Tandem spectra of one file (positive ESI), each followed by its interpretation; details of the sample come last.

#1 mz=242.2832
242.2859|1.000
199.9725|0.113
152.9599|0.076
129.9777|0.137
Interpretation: Best ion formula, uncertain: C16H36N+. RT = 11.4 min

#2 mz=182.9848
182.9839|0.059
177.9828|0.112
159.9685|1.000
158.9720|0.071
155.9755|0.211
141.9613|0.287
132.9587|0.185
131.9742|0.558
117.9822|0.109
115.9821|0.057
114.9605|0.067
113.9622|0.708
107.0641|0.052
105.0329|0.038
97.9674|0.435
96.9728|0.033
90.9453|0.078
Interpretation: Reads as inorganic or metal-containing ion. RT = 12.6 min

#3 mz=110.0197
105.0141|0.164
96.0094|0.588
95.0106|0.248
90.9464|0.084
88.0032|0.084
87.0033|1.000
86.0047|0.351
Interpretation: Probably not a sample metabolite as such: magnesium adduct ion, MgC2H7O2Na+. This scan alone may not settle the call. RT = 11.0 min

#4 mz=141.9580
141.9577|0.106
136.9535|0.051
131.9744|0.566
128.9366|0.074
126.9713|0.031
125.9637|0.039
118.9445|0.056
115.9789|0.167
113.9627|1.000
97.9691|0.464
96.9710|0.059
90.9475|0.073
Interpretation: Reads as inorganic or metal-containing ion. RT = 11.0 min

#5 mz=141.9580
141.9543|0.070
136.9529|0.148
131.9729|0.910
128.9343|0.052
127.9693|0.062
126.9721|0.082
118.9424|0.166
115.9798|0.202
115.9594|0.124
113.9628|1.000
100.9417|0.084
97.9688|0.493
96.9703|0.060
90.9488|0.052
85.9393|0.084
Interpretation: Reads as inorganic or metal-containing ion. RT = 11.0 min

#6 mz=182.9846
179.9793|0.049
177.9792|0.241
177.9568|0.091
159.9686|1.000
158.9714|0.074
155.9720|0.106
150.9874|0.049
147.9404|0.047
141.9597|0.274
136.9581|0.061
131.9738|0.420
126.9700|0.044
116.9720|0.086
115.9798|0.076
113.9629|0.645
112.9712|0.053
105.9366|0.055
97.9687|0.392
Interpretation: Reads as inorganic or metal-containing ion. RT = 12.6 min

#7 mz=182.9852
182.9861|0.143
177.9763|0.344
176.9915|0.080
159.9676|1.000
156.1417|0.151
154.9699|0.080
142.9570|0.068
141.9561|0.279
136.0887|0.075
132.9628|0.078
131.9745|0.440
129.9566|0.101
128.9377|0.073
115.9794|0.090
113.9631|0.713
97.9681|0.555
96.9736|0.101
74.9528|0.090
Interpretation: Reads as inorganic or metal-containing ion. RT = 11.3 min

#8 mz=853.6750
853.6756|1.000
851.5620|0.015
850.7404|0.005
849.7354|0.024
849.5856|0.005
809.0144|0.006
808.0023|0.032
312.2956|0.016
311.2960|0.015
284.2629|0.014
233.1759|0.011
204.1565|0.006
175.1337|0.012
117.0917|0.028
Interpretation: Best ion formula, uncertain: C48H94NaO10+. Another ion of the same compound would help confirm this. RT = 11.8 min

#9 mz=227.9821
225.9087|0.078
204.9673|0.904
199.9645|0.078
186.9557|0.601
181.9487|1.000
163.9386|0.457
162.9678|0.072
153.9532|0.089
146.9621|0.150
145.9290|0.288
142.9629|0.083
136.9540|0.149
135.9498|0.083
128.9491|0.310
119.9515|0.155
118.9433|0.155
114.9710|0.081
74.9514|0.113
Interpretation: Reads as inorganic or metal-containing ion. RT = 10.9 min

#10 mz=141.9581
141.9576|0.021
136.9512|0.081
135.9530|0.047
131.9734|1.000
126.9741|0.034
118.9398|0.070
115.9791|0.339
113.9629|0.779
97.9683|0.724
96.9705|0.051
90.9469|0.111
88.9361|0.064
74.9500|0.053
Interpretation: Reads as inorganic or metal-containing ion. RT = 11.0 min

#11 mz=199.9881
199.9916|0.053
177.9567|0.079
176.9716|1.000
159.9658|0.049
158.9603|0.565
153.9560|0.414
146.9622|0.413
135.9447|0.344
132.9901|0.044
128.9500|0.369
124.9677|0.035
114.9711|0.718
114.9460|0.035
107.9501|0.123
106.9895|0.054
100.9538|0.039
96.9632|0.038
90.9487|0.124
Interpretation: Reads as inorganic or metal-containing ion. RT = 10.9 min

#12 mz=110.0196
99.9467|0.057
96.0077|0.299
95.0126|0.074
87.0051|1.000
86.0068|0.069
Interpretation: Probably not a sample metabolite as such: magnesium adduct ion, MgC2H4N3O+. This scan alone may not settle the call. RT = 11.0 min

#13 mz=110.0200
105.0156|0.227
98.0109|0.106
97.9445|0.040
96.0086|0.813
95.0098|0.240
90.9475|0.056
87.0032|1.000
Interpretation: Probably not a sample metabolite as such: magnesium adduct ion, MgC2H4N3O+. This scan alone may not settle the call. RT = 11.0 min

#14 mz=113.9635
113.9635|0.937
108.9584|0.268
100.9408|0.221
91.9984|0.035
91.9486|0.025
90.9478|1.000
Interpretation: Probably not a sample metabolite as such: iron adduct ion, FeC2H4NO+. RT = 10.9 min

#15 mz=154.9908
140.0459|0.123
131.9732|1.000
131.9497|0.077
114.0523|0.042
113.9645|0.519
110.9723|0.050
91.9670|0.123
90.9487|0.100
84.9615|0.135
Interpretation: Reads as inorganic or metal-containing ion. RT = 10.9 min

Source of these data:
Organism or sample type: Homo sapiens
MS platform: maXis
Preparation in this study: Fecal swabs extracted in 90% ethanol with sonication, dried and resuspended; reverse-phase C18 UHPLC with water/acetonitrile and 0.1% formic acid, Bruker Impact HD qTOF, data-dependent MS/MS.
Material: feces (swab extract)
Extract: 90% ethanol
Dataset: AMG 500 09202016
Keywords: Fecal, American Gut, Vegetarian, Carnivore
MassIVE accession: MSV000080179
